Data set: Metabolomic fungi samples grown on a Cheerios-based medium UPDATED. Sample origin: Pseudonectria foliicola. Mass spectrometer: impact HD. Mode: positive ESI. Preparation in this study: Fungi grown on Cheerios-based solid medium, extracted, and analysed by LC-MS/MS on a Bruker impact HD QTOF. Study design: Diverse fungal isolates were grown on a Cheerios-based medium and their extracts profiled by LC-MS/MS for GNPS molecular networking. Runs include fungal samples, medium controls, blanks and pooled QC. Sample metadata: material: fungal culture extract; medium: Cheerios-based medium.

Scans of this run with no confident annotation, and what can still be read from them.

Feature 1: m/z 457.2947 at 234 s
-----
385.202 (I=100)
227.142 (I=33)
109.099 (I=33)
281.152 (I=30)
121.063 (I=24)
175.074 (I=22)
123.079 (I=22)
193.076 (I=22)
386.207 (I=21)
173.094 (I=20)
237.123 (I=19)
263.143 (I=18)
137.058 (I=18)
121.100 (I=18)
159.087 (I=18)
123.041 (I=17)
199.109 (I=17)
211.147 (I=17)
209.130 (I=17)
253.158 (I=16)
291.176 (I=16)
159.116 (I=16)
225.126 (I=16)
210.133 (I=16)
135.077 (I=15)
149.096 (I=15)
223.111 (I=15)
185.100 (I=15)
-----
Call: Tentative composition C28H41O5+.

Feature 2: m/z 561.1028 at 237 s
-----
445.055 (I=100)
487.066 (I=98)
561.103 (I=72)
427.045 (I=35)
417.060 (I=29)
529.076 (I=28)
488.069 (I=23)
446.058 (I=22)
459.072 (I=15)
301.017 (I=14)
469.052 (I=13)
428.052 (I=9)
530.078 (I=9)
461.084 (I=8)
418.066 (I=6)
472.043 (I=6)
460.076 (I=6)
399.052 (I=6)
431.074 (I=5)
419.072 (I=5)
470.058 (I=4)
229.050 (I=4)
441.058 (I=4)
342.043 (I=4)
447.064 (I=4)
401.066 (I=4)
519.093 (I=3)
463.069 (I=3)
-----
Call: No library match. Tentative formulas, best first: C24H26NaO12S+ 0.10. Losses from the precursor: CH4O to 529.076.

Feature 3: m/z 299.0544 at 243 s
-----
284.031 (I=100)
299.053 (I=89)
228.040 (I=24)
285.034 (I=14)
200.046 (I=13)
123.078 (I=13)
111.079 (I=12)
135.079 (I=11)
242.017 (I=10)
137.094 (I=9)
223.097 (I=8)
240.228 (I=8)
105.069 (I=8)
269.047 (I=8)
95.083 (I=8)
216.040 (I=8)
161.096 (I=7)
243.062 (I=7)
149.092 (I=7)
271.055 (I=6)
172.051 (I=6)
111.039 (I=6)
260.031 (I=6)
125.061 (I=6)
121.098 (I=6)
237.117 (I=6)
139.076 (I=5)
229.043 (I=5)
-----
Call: Tentative composition C16H11O6+. A better scan would help confirm this.

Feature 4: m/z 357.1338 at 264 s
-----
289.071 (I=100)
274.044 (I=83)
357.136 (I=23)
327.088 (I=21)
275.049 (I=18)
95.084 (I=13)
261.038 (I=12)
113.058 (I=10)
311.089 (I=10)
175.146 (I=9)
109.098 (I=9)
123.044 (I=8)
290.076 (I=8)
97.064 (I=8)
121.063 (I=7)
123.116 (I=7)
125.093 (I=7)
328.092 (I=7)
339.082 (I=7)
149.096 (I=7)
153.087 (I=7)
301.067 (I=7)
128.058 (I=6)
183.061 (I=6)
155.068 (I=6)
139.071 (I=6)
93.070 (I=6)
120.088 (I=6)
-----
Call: C20H21O6+; most likely C20H20O6 as [M+H]+. No structure assigned.

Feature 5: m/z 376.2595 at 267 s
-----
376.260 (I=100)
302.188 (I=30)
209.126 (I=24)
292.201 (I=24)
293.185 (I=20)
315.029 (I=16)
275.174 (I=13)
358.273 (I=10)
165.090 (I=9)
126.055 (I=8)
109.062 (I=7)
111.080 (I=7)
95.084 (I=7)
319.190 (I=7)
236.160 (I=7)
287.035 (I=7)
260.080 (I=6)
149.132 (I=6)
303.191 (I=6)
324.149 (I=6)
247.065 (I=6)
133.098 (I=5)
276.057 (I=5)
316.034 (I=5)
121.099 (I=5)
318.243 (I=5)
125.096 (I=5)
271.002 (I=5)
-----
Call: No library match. Formula: undetermined. Low-mass fragments fit 149.132 C11H17+, 126.055 C6H8NO2+, 125.096 C8H13O+, 111.080 C7H11O+, 95.084 C7H11+.

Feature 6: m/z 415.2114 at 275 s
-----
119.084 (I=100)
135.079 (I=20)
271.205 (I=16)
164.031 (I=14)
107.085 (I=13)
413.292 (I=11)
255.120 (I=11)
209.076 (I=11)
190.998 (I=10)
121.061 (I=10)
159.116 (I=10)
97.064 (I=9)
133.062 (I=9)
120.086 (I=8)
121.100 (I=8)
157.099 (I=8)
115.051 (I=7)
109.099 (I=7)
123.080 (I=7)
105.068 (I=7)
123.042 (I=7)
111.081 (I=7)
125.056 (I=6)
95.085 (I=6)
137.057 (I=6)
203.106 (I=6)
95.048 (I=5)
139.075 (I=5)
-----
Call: Tentative composition C24H31O6+. (p = 0.88).
Chance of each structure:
- COCC(Cc1ccc(OC)c(OC)c1)C(COC)Cc1cc(OC)c2c(c1)OCO2 as [M+H-H2O]+: 0.23
- CC(C=CC1=C(C)CCCC1(C)C)=CC=CC(C)=CC(=O)OC(=O)C(O)C(O)C(=O)O as [M+H-H2O]+: 0.06
- Dimethyldibenzylidene sorbitol, Cc1ccc(C2OC3COC(c4ccc(C)c(C)c4)OC3C(C(O)CO)O2)cc1C as [M+H]+: 0.05
- CCc1ccc(C2OC3COC(c4ccc(CC)cc4)OC3C(C(O)CO)O2)cc1 as [M+H]+: 0.03
- none of these: 0.63
Assigned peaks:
- m/z 271.205 C19H27O+
- m/z 255.120 C13H19O5+
- m/z 203.106 C13H15O2+
- m/z 159.116 C12H15+
- m/z 139.075 C8H11O2+
- m/z 135.079 C9H11O+
- m/z 123.080 C8H11O+
- m/z 121.100 C9H13+
- m/z 119.084 C9H11+
- m/z 107.085 C8H11+
- m/z 105.068 C8H9+
- m/z 97.064 C6H9O+
- m/z 95.085 C7H11+
- m/z 95.048 C6H7O+

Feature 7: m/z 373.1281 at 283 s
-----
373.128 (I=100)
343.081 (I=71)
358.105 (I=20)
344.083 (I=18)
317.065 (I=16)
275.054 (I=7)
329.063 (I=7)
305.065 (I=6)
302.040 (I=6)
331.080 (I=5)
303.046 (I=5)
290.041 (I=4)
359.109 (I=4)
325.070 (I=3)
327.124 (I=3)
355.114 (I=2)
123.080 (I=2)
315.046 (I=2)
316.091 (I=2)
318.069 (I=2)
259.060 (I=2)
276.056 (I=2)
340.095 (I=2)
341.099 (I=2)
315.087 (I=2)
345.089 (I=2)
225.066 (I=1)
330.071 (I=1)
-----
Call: C20H21O7+; most likely C20H20O7 as [M+H]+. No structure assigned.

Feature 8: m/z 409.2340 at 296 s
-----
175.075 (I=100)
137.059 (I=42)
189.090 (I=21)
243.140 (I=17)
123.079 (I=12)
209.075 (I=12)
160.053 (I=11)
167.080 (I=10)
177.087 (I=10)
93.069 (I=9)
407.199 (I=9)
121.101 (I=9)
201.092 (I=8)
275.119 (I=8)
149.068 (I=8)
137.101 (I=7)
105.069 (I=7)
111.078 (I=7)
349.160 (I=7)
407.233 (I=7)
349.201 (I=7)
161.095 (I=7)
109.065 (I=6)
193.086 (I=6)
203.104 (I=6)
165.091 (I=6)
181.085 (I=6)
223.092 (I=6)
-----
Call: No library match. Formula: undetermined. Low-mass fragments fit 121.101 C9H13+, 109.065 C7H9O+, 105.069 C8H9+, 93.069 C7H9+.

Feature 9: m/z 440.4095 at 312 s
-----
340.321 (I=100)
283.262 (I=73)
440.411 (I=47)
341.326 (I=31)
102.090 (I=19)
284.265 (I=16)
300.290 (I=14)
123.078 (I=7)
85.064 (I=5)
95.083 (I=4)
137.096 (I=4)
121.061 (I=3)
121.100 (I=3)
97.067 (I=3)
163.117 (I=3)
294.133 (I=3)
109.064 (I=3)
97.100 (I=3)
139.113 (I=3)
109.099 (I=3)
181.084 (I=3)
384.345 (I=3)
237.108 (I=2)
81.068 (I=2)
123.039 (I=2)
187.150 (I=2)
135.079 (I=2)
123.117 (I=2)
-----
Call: C27H54NO3+; most likely C27H53NO3 as [M+H]+. No structure assigned. (p = 0.89).
Chance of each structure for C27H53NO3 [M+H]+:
- CCCCCCCCCCCCCCCC(=O)OCCN1C(C)(C)CC(O)CC1(C)C (in silico): 0.20
- none of these: 0.80
Assigned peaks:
- m/z 440.411 precursor
- m/z 340.321 C21H42NO2+
- m/z 283.262 C18H35O2+
- m/z 102.090 C5H12NO+
- m/z 85.064 C5H9O+

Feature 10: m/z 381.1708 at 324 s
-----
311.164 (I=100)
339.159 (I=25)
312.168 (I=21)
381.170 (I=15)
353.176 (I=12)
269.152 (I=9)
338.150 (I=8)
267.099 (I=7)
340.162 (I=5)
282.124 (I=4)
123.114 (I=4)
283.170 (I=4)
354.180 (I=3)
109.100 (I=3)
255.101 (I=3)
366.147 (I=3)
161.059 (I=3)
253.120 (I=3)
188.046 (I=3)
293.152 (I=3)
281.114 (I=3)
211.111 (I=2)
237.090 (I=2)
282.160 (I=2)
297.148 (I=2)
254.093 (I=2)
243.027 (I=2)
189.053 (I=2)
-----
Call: C23H25O5+; most likely C23H24O5 as [M+H]+. No structure assigned.

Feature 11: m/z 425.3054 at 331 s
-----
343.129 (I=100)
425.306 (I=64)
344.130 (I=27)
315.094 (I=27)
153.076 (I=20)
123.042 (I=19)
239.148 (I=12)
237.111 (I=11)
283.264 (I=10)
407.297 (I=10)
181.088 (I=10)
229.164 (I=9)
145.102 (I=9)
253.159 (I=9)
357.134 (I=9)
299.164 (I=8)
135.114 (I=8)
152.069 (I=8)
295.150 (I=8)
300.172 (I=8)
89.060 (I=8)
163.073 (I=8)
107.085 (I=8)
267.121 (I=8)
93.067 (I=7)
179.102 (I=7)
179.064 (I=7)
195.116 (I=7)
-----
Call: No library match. Formula: undetermined. Low-mass fragments fit 107.085 C8H11+, 89.060 C4H9O2+.

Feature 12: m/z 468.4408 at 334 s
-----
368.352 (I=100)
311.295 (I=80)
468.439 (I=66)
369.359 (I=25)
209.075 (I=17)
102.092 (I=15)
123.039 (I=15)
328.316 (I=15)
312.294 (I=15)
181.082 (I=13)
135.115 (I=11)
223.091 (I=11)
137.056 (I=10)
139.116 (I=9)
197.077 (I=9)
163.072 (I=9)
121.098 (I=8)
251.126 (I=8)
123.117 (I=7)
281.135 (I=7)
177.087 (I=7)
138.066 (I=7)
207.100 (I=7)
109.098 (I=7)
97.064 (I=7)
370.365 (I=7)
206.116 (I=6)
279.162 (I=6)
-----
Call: Tentative composition C29H58NO3+. A better scan would help confirm this.

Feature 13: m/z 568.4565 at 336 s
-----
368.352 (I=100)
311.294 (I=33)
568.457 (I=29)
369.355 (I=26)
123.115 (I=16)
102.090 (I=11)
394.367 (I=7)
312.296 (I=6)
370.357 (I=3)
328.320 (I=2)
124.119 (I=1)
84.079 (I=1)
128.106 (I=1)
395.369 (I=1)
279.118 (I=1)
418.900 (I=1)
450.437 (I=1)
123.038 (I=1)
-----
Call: C33H62NO6+; most likely C33H61NO6 as [M+H]+. No structure assigned. (p = 0.85).
Chance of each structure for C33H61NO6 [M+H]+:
- CCCCCCCCCCCCCCCCCC(=O)OCCN1C(C)(C)CC(OC(=O)CCC(=O)O)CC1(C)C (in silico): 0.21
- none of these: 0.79
Assigned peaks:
- m/z 568.457 precursor
- m/z 394.367 C25H48NO2+
- m/z 368.352 C23H46NO2+
- m/z 311.294 C20H39O2+
- m/z 123.115 C9H15+
- m/z 102.090 C5H12NO+

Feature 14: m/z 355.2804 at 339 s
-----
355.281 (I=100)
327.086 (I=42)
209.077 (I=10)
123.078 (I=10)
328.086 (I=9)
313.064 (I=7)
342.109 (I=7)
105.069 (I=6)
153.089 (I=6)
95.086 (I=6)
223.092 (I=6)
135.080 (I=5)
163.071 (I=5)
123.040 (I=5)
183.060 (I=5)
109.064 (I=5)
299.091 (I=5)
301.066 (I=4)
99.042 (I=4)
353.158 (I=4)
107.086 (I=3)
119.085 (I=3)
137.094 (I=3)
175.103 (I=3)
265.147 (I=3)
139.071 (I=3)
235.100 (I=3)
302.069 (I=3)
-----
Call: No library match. Formula: undetermined. Low-mass fragments fit 119.085 C9H11+, 105.069 C8H9+.

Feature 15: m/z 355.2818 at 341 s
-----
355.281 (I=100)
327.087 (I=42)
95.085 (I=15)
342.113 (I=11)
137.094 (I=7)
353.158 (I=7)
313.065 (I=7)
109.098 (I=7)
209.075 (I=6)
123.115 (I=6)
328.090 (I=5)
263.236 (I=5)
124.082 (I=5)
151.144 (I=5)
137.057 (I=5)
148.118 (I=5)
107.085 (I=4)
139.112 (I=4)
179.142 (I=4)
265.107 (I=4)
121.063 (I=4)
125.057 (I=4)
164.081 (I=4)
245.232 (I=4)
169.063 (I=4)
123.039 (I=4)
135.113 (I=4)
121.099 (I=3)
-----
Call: Tentative composition C21H39O4+. A better scan would help confirm this.

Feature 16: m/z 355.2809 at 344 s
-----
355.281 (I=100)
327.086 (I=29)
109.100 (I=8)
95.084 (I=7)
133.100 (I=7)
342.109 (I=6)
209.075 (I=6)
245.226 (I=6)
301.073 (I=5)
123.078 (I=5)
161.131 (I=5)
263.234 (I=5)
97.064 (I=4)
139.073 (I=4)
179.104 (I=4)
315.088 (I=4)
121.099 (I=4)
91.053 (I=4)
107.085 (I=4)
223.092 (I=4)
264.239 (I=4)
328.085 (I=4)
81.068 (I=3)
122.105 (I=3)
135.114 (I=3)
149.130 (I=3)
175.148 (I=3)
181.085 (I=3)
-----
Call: Tentative composition C21H39O4+. A better scan would help confirm this.

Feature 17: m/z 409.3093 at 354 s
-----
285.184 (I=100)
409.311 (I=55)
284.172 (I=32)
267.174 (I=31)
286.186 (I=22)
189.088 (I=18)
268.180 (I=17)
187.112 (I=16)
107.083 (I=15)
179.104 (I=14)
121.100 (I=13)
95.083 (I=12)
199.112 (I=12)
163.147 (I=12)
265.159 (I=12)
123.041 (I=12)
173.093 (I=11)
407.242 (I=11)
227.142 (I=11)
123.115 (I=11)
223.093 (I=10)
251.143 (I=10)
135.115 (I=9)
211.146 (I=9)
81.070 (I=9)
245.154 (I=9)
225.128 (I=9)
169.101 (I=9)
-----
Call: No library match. Formula: undetermined. Low-mass fragments fit 169.101 C13H13+, 163.147 C12H19+, 121.100 C9H13+, 81.070 C6H9+.

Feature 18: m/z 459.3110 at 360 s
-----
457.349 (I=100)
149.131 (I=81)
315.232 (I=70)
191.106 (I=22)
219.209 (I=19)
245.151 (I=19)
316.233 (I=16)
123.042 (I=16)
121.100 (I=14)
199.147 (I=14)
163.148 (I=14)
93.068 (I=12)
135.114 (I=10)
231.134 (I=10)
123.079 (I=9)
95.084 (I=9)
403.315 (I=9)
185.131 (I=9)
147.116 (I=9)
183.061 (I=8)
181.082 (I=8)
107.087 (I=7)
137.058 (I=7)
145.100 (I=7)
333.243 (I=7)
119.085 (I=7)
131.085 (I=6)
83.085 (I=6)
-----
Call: C28H43O5+; most likely C28H42O5 as [M+H]+. No structure assigned.

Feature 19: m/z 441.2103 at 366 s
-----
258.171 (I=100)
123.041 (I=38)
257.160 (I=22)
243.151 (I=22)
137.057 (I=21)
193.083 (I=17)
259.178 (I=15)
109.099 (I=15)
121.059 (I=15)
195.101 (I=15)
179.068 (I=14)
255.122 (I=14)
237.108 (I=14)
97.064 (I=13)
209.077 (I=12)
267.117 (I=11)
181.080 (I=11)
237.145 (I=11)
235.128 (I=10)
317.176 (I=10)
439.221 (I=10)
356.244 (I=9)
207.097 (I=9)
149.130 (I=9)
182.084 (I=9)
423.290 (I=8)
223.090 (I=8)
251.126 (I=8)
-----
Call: Tentative composition C20H34NaO9+. A better scan would help confirm this. (p = 0.67).
Assigned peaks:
- m/z 267.117 C12H20NaO5+
- m/z 255.122 C13H19O5+
- m/z 251.126 C14H19O4+
- m/z 237.145 C12H22NaO3+
- m/z 237.108 C11H18NaO4+
- m/z 235.128 C12H20NaO3+
- m/z 209.077 C9H14NaO4+
- m/z 207.097 C10H16NaO3+
- m/z 195.101 C11H15O3+
- m/z 193.083 C9H14NaO3+
- m/z 179.068 C10H11O3+
- m/z 137.057 C6H10NaO2+
- m/z 97.064 C6H9O+
